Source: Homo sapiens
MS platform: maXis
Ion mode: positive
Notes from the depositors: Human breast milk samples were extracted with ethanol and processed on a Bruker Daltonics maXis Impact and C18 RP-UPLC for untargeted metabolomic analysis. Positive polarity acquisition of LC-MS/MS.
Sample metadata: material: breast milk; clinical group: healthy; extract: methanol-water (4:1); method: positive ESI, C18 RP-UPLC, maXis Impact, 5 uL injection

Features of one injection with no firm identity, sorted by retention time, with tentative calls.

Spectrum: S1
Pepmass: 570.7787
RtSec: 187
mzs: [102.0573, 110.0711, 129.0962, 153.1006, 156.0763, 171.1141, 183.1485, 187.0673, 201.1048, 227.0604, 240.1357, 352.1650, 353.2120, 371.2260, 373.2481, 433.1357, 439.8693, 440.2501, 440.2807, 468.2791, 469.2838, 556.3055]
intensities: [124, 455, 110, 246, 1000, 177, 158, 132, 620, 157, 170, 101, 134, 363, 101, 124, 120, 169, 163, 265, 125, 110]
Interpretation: Fragments with one fitting formula: 156.0763 C6H10N3O2+, 110.0711 C5H8N3+. Possible markers: 110.0711 (histidine immonium).

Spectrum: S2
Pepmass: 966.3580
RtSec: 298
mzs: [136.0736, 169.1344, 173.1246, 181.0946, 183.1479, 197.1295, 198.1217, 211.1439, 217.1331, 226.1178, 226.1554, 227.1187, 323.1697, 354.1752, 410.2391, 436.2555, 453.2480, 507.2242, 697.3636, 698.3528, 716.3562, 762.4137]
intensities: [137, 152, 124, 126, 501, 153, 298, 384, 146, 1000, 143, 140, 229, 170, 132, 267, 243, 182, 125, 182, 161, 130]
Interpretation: Unknown.

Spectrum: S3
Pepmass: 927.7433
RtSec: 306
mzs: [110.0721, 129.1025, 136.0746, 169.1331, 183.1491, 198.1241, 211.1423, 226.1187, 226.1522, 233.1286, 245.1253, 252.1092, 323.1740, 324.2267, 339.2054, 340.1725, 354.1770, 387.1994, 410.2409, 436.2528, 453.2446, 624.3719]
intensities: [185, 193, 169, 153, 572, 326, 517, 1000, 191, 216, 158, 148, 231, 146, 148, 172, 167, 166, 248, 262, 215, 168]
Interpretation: Fragments with one fitting formula: 169.1331 C9H17N2O+, 129.1025 C6H13N2O+.

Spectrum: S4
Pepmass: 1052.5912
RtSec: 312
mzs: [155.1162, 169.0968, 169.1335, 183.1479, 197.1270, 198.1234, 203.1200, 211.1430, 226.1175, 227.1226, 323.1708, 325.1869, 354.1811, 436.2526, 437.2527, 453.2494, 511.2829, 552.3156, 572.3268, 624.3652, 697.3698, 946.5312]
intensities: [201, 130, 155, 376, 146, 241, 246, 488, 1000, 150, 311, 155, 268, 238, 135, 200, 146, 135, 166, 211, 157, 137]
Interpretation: Fragments with one fitting formula: 169.1335 C9H17N2O+, 169.0968 C8H13N2O2+.
